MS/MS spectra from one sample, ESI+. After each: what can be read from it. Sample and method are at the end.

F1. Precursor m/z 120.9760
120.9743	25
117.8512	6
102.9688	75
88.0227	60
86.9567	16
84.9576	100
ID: Likely inorganic or metal-containing ion. A better scan would help confirm this. Estimated probability 0.70. RT 5.9 min.

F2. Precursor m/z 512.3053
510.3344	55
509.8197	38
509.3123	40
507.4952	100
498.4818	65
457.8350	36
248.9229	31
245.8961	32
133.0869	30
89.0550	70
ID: Ion formula probably C27H46NO6S+. This spectrum alone may not be enough to confirm it. RT 6.5 min.

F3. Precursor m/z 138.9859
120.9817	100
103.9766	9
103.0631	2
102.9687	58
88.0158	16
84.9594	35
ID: Likely inorganic or metal-containing ion. A better scan would help confirm this. Estimated probability 0.73. RT 4.0 min.

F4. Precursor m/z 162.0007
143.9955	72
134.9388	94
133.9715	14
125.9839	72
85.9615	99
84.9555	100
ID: Likely inorganic or metal-containing ion. Estimated probability 0.80. RT 5.0 min.

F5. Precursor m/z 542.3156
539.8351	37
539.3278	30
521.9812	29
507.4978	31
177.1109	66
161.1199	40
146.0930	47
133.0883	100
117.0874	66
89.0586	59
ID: Ion formula probably C24H48NO12+. A better scan would help confirm this. Much of the strong signal is not assigned to this ion. RT 5.3 min.

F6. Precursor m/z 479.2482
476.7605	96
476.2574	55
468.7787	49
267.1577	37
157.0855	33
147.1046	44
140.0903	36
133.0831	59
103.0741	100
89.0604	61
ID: Ion formula probably C20H40NaO11+. This ion alone may not settle the call. RT 3.6 min.

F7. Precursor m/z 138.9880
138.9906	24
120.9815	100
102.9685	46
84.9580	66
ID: Likely inorganic or metal-containing ion. A better scan would help confirm this. Estimated probability 0.72. RT 6.3 min.

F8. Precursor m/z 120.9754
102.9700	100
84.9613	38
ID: Likely inorganic or metal-containing ion. A better scan would help confirm this. Estimated probability 0.77. RT 4.3 min.

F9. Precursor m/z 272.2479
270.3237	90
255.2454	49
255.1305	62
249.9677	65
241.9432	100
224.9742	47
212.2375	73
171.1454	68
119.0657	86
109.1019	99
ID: No confident formula. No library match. RT 6.1 min.

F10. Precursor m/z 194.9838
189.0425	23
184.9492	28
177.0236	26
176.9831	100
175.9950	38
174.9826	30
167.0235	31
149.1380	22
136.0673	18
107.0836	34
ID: Likely inorganic or metal-containing ion. A better scan would help confirm this. Estimated probability 0.75. RT 4.2 min.

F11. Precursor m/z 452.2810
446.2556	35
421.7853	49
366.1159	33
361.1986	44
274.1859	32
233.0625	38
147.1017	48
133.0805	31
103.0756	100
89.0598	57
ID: Fragments with one fitting formula: 89.0598 C4H9O2+. Often a marker: 89.0598 (polyethylene glycol unit); isomers are possible. No confident formula. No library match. RT 3.5 min.

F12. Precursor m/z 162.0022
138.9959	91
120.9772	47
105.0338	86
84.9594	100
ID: Likely inorganic or metal-containing ion. A better scan would help confirm this. Estimated probability 0.74. RT 6.0 min.

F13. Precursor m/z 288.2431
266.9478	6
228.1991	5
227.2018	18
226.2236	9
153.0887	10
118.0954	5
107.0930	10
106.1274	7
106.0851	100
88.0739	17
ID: Fragments with one fitting formula: 88.0739 C4H10NO+. No confident formula. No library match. RT 5.2 min.

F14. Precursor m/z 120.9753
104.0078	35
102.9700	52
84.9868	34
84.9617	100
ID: Likely inorganic or metal-containing ion. Estimated probability 0.80. RT 3.5 min.

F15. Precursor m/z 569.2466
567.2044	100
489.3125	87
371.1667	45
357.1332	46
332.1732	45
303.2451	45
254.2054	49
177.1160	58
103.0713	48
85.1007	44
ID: Fragments with one fitting formula: 85.1007 C6H13+. No confident formula. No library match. RT 6.3 min.

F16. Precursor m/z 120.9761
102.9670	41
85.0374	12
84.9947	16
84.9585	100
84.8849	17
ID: Likely inorganic or metal-containing ion. A better scan would help confirm this. Estimated probability 0.76. RT 3.9 min.

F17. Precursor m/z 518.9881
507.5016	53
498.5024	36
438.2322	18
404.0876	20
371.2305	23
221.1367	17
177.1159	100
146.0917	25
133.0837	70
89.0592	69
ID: Fragments with one fitting formula: 89.0592 C4H9O2+. Often a marker: 89.0592 (polyethylene glycol unit); isomers are possible. No confident formula. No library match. RT 5.1 min.

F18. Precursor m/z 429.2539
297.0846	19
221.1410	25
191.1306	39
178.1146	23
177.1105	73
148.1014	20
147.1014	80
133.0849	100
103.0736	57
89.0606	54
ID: Fragments with one fitting formula: 89.0606 C4H9O2+. Often a marker: 89.0606 (polyethylene glycol unit); isomers are possible. No confident formula. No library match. RT 2.9 min.

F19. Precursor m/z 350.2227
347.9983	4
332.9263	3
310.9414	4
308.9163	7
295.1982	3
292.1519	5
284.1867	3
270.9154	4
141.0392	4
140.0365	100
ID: Tentative formulas, best first: C22H28N3O+ (score 0.14, explains 32%). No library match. RT 5.6 min.

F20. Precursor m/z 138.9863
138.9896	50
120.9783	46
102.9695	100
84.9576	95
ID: Likely inorganic or metal-containing ion. A better scan would help confirm this. Estimated probability 0.77. RT 5.7 min.

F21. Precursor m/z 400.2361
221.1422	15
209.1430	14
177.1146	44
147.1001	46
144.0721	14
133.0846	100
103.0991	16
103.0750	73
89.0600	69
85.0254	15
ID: Fragments with one fitting formula: 103.0991 C3H11N4+, 89.0600 C4H9O2+. Often a marker: 89.0600 (polyethylene glycol unit); isomers are possible. No confident formula. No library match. RT 3.4 min.

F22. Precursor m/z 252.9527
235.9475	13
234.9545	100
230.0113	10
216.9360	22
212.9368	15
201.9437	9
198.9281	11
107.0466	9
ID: Likely inorganic or metal-containing ion. Estimated probability 0.80. RT 4.1 min.

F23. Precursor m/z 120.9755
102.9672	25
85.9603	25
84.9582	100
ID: Likely inorganic or metal-containing ion. Estimated probability 0.80. RT 5.0 min.

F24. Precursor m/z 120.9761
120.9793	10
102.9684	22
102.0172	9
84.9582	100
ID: Likely inorganic or metal-containing ion. A better scan would help confirm this. Estimated probability 0.69. RT 2.9 min.

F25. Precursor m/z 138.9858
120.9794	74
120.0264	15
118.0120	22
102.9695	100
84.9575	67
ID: Likely inorganic or metal-containing ion. A better scan would help confirm this. Estimated probability 0.70. RT 4.8 min.

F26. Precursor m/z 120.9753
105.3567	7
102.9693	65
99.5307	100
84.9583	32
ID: Likely inorganic or metal-containing ion. A better scan would help confirm this. Estimated probability 0.78. RT 4.2 min.

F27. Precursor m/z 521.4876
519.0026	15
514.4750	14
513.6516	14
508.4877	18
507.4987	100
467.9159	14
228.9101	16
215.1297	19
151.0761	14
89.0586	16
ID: Fragments with one fitting formula: 89.0586 C4H9O2+. Often a marker: 89.0586 (polyethylene glycol unit); isomers are possible. No confident formula. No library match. RT 4.1 min.

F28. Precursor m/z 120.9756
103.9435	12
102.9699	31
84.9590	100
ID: Likely inorganic or metal-containing ion. Estimated probability 0.80. RT 4.4 min.

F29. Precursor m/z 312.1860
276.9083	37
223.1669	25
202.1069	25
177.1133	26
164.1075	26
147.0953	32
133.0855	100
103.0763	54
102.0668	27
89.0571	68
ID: No confident formula. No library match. RT 3.2 min.

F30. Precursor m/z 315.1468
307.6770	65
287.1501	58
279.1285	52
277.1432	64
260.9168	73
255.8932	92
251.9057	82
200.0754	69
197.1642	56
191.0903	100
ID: Losses from the precursor: CO to 287.1501. No confident formula. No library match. RT 3.0 min.

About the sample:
Organism or sample type: Homo sapiens
Mass spectrometer: maXis
Method: C18 reverse phase, ESI positive, maXis
Clinical group: healthy
Extract: ethanol-water 1:1
Material: facial skin swab
Study: Shiseido skin samples
